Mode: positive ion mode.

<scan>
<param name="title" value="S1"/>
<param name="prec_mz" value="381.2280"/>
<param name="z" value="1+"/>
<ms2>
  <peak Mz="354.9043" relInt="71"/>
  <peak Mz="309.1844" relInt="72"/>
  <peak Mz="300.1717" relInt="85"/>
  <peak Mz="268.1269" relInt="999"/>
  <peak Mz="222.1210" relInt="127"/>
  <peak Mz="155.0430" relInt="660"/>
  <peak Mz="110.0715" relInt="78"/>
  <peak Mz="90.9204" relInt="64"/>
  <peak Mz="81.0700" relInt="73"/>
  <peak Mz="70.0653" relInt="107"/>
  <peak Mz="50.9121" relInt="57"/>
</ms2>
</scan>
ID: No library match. No formula scored well. By mass alone: 110.0715 C5H8N3+, 81.0700 C6H9+, 70.0653 C4H8N+. Retention time: 156 s.

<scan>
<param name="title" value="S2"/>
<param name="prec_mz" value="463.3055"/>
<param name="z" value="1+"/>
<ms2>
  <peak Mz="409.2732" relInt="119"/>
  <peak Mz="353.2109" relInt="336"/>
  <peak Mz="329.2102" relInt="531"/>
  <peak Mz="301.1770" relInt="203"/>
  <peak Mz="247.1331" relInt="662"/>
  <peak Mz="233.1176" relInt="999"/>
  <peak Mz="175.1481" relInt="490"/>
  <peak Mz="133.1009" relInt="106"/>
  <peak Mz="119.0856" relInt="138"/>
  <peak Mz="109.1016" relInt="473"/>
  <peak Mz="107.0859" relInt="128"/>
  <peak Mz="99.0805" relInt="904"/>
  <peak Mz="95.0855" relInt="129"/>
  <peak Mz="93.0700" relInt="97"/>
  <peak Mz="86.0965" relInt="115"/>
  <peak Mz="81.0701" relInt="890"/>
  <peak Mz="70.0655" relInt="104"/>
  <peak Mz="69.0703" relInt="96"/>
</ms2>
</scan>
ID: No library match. No formula scored well. Neutral losses: 3 H2O to 409.2732. By mass alone: 133.1009 C10H13+, 119.0856 C9H11+, 109.1016 C8H13+, 107.0859 C8H11+, 99.0805 C6H11O+, 95.0855 C7H11+, 93.0700 C7H9+, 86.0965 C5H12N+, 81.0701 C6H9+, 70.0655 C4H8N+, 69.0703 C5H9+. Retention time: 160 s.

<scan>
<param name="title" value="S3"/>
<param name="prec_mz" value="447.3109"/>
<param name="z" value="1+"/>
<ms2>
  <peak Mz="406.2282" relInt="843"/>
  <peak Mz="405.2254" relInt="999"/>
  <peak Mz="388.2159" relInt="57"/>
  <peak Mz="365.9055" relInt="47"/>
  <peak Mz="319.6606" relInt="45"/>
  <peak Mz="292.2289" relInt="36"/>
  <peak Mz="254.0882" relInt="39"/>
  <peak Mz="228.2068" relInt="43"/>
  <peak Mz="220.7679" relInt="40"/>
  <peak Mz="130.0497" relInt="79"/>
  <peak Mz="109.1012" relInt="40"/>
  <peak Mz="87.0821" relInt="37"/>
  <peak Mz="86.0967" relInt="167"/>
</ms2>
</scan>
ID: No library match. No formula scored well. By mass alone: 130.0497 C5H8NO3+, 86.0967 C5H12N+. Commonly read as 86.0967 (leucine or isoleucine immonium), though other structures fit. Retention time: 179 s.

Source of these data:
Species: Rattus norvegicus
Instrument: Q Exactive
Preparation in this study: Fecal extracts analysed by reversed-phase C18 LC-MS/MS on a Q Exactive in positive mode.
Sample: setting: normal light-dark cycle; treatment: control diet; material: feces
Data set: ONR Primary - Rat - fecal
